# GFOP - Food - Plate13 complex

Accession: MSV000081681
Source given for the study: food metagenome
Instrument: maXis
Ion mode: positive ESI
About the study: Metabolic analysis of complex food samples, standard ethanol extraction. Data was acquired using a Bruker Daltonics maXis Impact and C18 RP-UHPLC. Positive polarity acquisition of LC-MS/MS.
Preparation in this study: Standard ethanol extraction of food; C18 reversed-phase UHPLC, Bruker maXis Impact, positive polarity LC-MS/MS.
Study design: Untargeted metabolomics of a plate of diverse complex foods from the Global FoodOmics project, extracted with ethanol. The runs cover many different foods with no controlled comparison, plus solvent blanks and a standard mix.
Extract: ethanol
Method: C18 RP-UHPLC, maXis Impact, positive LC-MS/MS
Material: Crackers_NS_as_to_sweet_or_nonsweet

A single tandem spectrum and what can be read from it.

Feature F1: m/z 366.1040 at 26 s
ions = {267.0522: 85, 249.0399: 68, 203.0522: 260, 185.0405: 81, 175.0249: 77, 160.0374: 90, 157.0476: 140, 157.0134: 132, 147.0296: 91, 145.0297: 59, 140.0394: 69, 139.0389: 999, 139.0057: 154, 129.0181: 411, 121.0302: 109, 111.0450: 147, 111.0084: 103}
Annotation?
Ion formula probably C13H20NO11+. This ion alone may not settle the call.
Peaks: 249.0399: C12H9O6+ | 157.0134: C6H5O5+ | 147.0296: C5H7O5+ | 139.0389: C7H7O3+ | 129.0181: C5H5O4+ | 111.0450: C6H7O2+ | 111.0084: C5H3O3+
